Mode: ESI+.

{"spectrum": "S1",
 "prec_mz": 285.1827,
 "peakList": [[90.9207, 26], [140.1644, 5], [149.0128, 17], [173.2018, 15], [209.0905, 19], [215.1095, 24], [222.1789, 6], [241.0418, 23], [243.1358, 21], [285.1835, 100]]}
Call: Best ion formula, uncertain: C19H25O2+. A better scan would help confirm this. Eluted at 329 s.

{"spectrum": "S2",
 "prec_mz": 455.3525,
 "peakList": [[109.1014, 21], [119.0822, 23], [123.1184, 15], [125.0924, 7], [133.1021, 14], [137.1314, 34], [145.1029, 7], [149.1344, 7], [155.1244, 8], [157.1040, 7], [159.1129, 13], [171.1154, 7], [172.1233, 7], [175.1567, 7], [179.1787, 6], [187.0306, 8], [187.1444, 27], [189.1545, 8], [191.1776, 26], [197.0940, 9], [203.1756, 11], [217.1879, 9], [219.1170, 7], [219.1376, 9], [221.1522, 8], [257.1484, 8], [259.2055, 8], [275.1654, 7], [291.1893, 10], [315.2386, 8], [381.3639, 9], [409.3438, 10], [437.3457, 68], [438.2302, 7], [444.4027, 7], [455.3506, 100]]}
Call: The ion is C30H47O3+. Eluted at 330 s.

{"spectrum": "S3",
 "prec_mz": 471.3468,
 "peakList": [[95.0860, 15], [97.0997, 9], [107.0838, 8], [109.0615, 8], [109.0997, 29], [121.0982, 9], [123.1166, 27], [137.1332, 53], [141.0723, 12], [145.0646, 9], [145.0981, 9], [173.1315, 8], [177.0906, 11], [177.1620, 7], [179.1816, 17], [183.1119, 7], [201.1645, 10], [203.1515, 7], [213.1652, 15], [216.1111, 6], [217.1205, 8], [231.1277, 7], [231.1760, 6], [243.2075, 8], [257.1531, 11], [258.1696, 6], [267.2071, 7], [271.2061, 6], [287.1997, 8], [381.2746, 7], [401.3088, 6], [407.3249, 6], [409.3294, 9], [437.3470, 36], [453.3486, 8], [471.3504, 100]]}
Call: By mass alone: 137.1332 C10H17+, 123.1166 C9H15+, 95.0860 C7H11+. No confident formula. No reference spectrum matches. Eluted at 330 s.

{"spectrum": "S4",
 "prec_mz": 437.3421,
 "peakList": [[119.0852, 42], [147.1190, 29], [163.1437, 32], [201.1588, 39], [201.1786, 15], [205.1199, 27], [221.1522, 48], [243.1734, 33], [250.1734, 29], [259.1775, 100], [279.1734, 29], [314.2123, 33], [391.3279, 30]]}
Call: By mass alone: 163.1437 C7H19N2O2+, 119.0852 C9H11+. No confident formula. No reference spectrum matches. Eluted at 331 s.

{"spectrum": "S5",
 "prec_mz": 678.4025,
 "peakList": [[82.9796, 1], [133.9647, 2], [171.0789, 1], [173.0608, 1], [175.0725, 2], [191.1049, 5], [197.1051, 2], [197.1581, 2], [201.0930, 2], [203.1061, 1], [205.1205, 2], [207.1205, 1], [214.0992, 1], [215.1069, 13, "C14H15O2+"], [216.1139, 1], [217.1199, 2], [225.1239, 7], [229.1328, 6], [233.0780, 2], [243.1383, 14, "C16H19O2+"], [257.1943, 2], [261.1133, 3], [263.1313, 2], [267.1744, 29, "C19H23O+"], [269.1864, 2], [271.1734, 4], [285.1852, 78, "C19H25O2+"], [286.1898, 2], [289.1453, 5], [303.1962, 14, "C19H27O3+"], [313.1715, 3], [331.1905, 100, "C20H27O4+"], [331.2532, 2], [332.1880, 4], [348.2189, 25], [349.2162, 3]]}
Call: [2M+NH4]+ of C20H26O4; a weak lead is Carnosol, CC(C)c1cc2c(c(O)c1O)C13CCCC(C)(C)C1CC2OC3=O or something close to it. Another ion of the same compound would help confirm this. Eluted at 334 s.

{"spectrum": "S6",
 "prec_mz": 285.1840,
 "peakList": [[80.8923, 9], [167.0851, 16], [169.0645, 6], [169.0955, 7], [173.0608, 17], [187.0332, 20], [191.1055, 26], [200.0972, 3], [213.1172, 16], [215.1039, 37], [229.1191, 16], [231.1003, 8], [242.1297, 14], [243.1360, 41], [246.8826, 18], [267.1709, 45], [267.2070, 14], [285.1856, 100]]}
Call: The ion is C19H25O2+. A better scan would help confirm this. Eluted at 335 s.

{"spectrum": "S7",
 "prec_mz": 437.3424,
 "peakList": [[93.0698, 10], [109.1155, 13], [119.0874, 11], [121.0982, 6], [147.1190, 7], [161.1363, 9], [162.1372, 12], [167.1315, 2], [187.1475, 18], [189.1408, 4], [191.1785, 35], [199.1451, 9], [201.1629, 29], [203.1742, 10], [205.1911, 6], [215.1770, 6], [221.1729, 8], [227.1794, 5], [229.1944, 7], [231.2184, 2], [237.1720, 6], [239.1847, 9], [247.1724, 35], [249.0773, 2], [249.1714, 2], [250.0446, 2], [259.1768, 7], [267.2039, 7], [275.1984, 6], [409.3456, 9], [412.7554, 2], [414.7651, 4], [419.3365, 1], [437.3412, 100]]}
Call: Best ion formula, uncertain: C30H45O2+. Eluted at 336 s.

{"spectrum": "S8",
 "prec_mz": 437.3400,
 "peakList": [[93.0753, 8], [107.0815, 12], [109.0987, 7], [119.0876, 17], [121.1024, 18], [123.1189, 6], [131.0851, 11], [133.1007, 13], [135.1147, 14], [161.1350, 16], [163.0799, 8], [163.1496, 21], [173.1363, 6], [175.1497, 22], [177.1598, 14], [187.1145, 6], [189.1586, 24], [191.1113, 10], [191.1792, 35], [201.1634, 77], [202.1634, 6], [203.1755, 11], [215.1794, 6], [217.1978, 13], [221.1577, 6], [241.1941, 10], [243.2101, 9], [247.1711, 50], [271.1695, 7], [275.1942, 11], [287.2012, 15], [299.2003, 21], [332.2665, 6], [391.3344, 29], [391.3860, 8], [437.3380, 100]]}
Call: The ion is C30H45O2+. Eluted at 339 s.

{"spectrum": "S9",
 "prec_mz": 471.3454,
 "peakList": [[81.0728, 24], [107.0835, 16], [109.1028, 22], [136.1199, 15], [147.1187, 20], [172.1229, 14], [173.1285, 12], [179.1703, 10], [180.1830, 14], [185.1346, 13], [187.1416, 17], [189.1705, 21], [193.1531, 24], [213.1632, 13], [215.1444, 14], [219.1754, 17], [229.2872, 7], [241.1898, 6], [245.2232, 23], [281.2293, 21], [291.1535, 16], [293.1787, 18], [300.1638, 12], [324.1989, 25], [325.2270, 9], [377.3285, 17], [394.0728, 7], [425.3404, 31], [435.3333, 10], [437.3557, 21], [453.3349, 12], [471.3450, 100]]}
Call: Best ion formula, uncertain: C30H47O4+. A better scan would help confirm this. Much of the strong signal is not assigned to this ion. Eluted at 342 s.

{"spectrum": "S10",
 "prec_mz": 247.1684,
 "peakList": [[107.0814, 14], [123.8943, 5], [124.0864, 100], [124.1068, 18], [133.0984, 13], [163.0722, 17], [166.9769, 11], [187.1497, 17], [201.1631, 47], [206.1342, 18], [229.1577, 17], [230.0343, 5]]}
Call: Possibly a dimer of the ion at 124.0864. Losses from the precursor: H2O to 229.1577, CH2O2 to 201.1631. No confident formula. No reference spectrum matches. Eluted at 344 s.

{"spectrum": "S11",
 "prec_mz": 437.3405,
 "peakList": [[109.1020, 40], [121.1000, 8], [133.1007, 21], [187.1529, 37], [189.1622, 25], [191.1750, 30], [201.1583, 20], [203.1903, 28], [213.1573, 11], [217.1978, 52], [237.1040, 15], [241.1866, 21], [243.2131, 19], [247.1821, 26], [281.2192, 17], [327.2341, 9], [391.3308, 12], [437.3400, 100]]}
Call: The ion is C30H45O2+. Much of the strong signal is not assigned to this ion. Eluted at 344 s.

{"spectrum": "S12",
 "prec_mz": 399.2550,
 "peakList": [[83.0496, 10, "C5H7O+"], [95.0861, 6, "C7H11+"], [109.1008, 3], [147.0819, 4], [155.0867, 3], [159.1162, 3], [169.0980, 5], [171.1148, 3], [173.0961, 14, "C12H13O+"], [175.1130, 3], [183.1184, 5], [185.0951, 5, "C13H13O+"], [185.1329, 4, "C14H17+"], [187.1111, 17, "C13H15O+"], [187.1478, 13, "C14H19+"], [197.0977, 2], [197.1323, 10, "C15H17+"], [199.1098, 2], [199.1507, 2], [205.1192, 5], [211.1088, 2], [211.1493, 6], [213.1289, 5], [219.1216, 3], [225.1265, 7, "C16H17O+ loss of C9H18O3"], [239.1424, 8, "C17H19O+ loss of C8H16O3"], [241.1599, 4, "C17H21O+ loss of C8H14O3"], [253.1593, 3, "C18H21O+ loss of C7H14O3"], [253.1950, 17, "C19H25+ loss of C6H10O4"], [263.1831, 3], [269.1871, 5], [271.2069, 5, "C19H27O+ loss of C6H8O3"], [281.1897, 46, "C20H25O+ loss of C5H10O3"], [299.2004, 73, "C20H27O2+ loss of C5H8O2"], [381.2390, 8], [399.2532, 100, "C25H35O4+ (precursor)"]]}
Call: Best ion formula, uncertain: C25H35O4+. Eluted at 347 s.
Ranked candidates for C25H36O5 [M+H-H2O]+: vibsanin B, CC(C)=CCCC1(C)C=CC(OC(=O)C=C(C)C)C(C)(O)C=CC(=O)C(CO)=CC1: 16% | not listed: 84%

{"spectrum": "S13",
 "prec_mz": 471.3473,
 "peakList": [[97.0997, 4], [108.8478, 5], [109.0993, 14], [119.0840, 6], [135.1212, 8], [137.1292, 14], [145.0993, 10], [149.1320, 10, "C11H17+"], [157.0966, 4], [161.1329, 15, "C12H17+"], [163.1169, 7], [177.1604, 7], [187.1485, 5, "C14H19+"], [189.1625, 15, "C14H21+"], [193.1895, 5], [199.1451, 12], [201.1289, 5], [201.1640, 30, "C15H21+"], [203.1755, 6], [205.1609, 33], [207.1779, 7], [213.1573, 6], [219.1494, 4], [219.1747, 9, "C15H23O+"], [235.1690, 8, "C15H23O2+"], [239.1754, 5], [247.1695, 11, "C16H23O2+"], [389.3160, 17], [407.3311, 46, "C29H43O+ loss of CH2O2 + H2O"], [408.3326, 5], [409.3355, 5], [425.3413, 32, "C29H45O2+ loss of CH2O2"], [427.3626, 6], [435.3257, 19, "C30H43O2+ loss of 2 H2O"], [453.3432, 18], [471.3439, 100, "C30H47O4+ (precursor)"]]}
Call: The ion is C30H47O4+. Likely class: Prenol lipids. Eluted at 347 s.
Ranked candidates: euscaphic acid, CC1CCC2(C(=O)O)CCC3(C)C(=CCC4C5(C)CC(O)C(O)C(C)(C)C5CCC43C)C2C1(C)O as [M+H-H2O]+: 30% | Goreishic acid I, CC1=C2C3=CCC4C5(C)CC(O)C(O)C(C)(C)C5CCC4(C)C3(C)CCC2(C(=O)O)CCC1C as [M+H]+: 4% | 3-Oxopomolic acid, CC1CCC2(C(=O)O)CCC3(C)C(=CCC4C5(C)CCC(=O)C(C)(C)C5CCC43C)C2C1(C)O as [M+H]+: 3% | not listed: 63%

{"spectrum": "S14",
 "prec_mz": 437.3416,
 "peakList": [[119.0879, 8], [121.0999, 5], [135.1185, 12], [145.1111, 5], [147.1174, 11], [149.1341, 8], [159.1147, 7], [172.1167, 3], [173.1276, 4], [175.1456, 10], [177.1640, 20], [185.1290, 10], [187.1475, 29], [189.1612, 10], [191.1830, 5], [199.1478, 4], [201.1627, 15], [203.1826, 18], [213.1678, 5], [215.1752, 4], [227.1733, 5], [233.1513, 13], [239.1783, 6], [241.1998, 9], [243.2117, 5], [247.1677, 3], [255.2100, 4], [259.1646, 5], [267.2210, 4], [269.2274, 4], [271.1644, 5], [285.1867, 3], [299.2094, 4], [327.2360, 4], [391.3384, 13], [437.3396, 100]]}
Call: The ion is C30H45O2+. Eluted at 349 s.

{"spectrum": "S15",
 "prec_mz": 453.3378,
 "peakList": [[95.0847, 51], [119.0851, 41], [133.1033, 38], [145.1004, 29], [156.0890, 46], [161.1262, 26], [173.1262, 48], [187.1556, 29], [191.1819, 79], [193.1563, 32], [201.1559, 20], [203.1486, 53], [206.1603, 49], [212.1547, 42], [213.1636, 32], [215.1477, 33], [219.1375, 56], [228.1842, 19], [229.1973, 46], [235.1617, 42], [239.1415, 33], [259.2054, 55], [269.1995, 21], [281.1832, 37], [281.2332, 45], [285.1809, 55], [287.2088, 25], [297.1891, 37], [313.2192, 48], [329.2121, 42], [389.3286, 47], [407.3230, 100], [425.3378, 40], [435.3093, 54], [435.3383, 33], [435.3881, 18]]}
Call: The ion is C30H45O3+. A better scan would help confirm this. Much of the strong signal is not assigned to this ion. Eluted at 349 s.

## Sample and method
Source: Rosmarinus officinalis
MS platform: Maxis II qTOF
Method: Maxis II qTOF
Setting: plant zone 6
Material: leaf
Study: Rosmarinus officinalis - Rosemary plant - 3D molecular cartography
Tags: Rosmary, 3d molecular cartography
Accession: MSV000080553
